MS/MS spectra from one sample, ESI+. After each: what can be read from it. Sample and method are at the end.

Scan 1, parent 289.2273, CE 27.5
289.2275|10000 precursor;
247.2172|3601 C16H27N2+ (C2H2O lost);
191.1545|730 C12H19N2+ (C6H10O lost);
133.1014|450 C10H13+;
60.0453|320 C2H6NO+;
230.1904|300 C16H24N+ (C2H5NO lost);
105.0704|290 C8H9+;
119.0859|260 C9H11+;
95.0862|250 C7H11+;
233.1654|250 C14H21N2O+ (C4H8 lost);
248.2001|250;
69.0707|220 C5H9+;
107.0861|180 C8H11+;
81.0706|170 C6H9+;
93.0706|170 C7H9+;
147.1171|170 C11H15+;
189.1641|170 C14H21+;
174.1281|140;
91.0547|130;
109.1016|120;
71.0611|110;
79.0548|110
Which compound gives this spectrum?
Ion formula probably C18H29N2O+. (p = 0.63).

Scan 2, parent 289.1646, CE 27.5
85.0292|10000 C4H5O2+;
67.0551|9668 C5H7+;
109.1018|7539 C8H13+;
85.0656|5649 C5H9O+;
79.0551|4839 C6H7+;
81.0707|4451 C6H9+;
69.0343|4299 C4H5O+;
91.0547|4260 C7H7+;
93.0704|4241 C7H9+;
81.0343|3589 C5H5O+;
97.0289|2971 C5H5O2+;
95.0861|2939 C7H11+;
55.0550|2781 C4H7+;
105.0704|2610 C8H9+;
127.0390|2610 C6H7O3+;
95.0499|2410 C6H7O+;
107.0859|2330 C8H11+;
57.0343|2190 C3H5O+;
117.0704|2090 C9H9+;
131.0858|1970 C10H11+;
109.0654|1910 C7H9O+;
133.1016|1790 C10H13+
Annotation?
Likely formula C14H24O6 ([M+H]+, ion C14H25O6+). (p = 0.84).

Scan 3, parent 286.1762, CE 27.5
110.0717|10000 C5H8N3+;
286.1760|6958 precursor;
163.1231|5259 C10H15N2+;
204.0545|3711;
186.0438|3540;
124.0396|2959 C6H6NO2+;
174.0440|2380;
254.1502|1899 C12H20N3O3+ (CH4O lost);
70.0659|1689 C4H8N+;
95.0609|1610 C5H7N2+;
156.0332|1460;
112.0761|1390;
156.0769|1220 C6H10N3O2+;
56.9656|1170;
208.1445|1140 C11H18N3O+ (C2H6O3 lost);
83.0610|1120 C4H7N2+;
98.9758|1060;
81.0706|1050 C6H9+;
240.1708|860 C12H22N3O2+ (CH2O2 lost);
85.0291|840 C4H5O2+;
185.0921|830 C8H13N2O3+;
236.1390|810 C12H18N3O2+ (CH6O2 lost)
What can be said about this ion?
Likely formula C13H23N3O4 ([M+H]+, ion C13H24N3O4+). Class: Carboxylic acids and derivatives. (p = 0.76).

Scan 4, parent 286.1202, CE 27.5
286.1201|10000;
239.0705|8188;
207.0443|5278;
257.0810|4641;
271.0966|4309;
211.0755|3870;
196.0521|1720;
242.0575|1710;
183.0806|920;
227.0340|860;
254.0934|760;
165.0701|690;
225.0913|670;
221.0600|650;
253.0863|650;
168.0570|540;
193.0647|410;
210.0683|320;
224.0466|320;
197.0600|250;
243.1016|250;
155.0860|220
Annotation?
Tentative formulas, best first: C13H21NO4P+, score 0.33.

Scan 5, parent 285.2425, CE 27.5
285.2430|10000 precursor;
57.0708|6260 C4H9+;
71.0863|4690 C5H11+;
95.0861|3479 C7H11+;
57.0344|3049 C3H5O+;
81.0706|2230 C6H9+;
85.1018|2111 C6H13+;
67.0551|1890 C5H7+;
109.1016|1630 C8H13+;
69.0707|1460 C5H9+;
55.0552|1220 C4H7+;
83.0862|910 C6H11+;
229.2162|860 C14H29O2+ (C3H4O lost);
97.1017|780 C7H13+;
211.2059|630 C14H27O+ (C3H6O2 lost);
89.0603|560;
123.1171|540 C9H15+;
93.0705|530 C7H9+;
105.0705|470 C8H9+;
91.0547|440 C7H7+;
111.1175|420 C8H15+;
79.0549|360 C6H7+
What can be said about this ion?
Tentatively the lipid MG 14:0 (C17H34O4, [M+H-H2O]+). (p = 0.65).

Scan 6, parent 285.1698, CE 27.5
193.1225|10000 C12H17O2+ (C3H8O3 lost);
81.0342|9390 C5H5O+;
85.0291|9380 C4H5O2+;
211.1332|6982 C12H19O3+ (C3H6O2 lost);
81.0706|6948 C6H9+;
285.1689|6899 precursor;
57.0344|5820 C3H5O+;
91.0549|5381 C7H7+;
67.0551|4690 C5H7+;
95.0498|4490 C6H7O+;
79.0550|4319 C6H7+;
105.0704|4270 C8H9+;
83.0862|4180 C6H11+;
119.0858|3860 C9H11+;
93.0705|3740 C7H9+;
147.1170|3149 C11H15+;
95.0862|2820 C7H11+;
55.0552|2549 C4H7+;
157.1015|2469 C12H13+;
175.1119|2440 C12H15O+;
107.0860|2120 C8H11+;
121.1014|2070 C9H13+
Which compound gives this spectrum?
Likely formula C15H24O5 ([M+H]+, ion C15H25O5+). Class: Fatty Acyls. (p = 0.73).
Ranked candidates for C15H24O5 [M+H]+: O=C(CCCCCCCc1ccco1)OCC(O)CO (in silico) (0.11); CCC=CCC1C(=O)CCC1CC(=O)OCC(O)CO (0.10); not listed (0.79)

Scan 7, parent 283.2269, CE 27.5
283.2274|10000 precursor;
69.0707|9482 C5H9+;
55.0551|7090 C4H7+;
83.0862|6558 C6H11+;
97.1018|3970 C7H13+;
57.0344|3110 C3H5O+;
57.0708|3040 C4H9+;
67.0551|1680 C5H7+;
93.0704|1610 C7H9+;
111.1173|1570 C8H15+;
81.0706|1490 C6H9+;
121.1014|1310 C9H13+;
95.0862|1281 C7H11+;
79.0551|1150 C6H7+;
97.0654|1010 C6H9O+;
135.1170|960 C10H15+;
107.0860|900 C8H11+;
109.1017|880 C8H13+;
71.0864|820 C5H11+;
83.0499|530 C5H7O+;
85.1018|490 C6H13+;
105.0705|460 C8H9+
What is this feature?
Tentatively the lipid MG 14:1 (C17H32O4, [M+H-H2O]+). (p = 0.54).

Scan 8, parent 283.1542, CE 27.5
163.1120|10000 C11H15O+;
283.1542|9150 precursor;
93.0705|9121 C7H9+;
55.0552|8511 C4H7+;
81.0706|6982 C6H9+;
57.0344|6738 C3H5O+;
79.0550|6689 C6H7+;
145.1013|6240 C11H13+;
135.1170|5288 C10H15+;
107.0860|5190 C8H11+;
55.0188|4980 C3H3O+;
83.0499|4629 C5H7O+;
67.0551|4590 C5H7+;
91.0549|4399 C7H7+;
83.0863|4250 C6H11+;
83.0135|3899 C4H3O2+;
119.0859|3831 C9H11+;
95.0862|3821 C7H11+;
105.0703|3660 C8H9+;
81.0342|3560 C5H5O+;
121.1015|2949 C9H13+;
209.1171|2939 C12H17O3+ (C3H6O2 lost)
Which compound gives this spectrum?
Likely formula C15H22O5 ([M+H]+, ion C15H23O5+). (p = 0.81).

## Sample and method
Organism listed for the study: Perilla frutescens
MS platform: Q Exactive
Project: Reference metabolome of Perilla frutescens, several tissues, redundant spectra removed
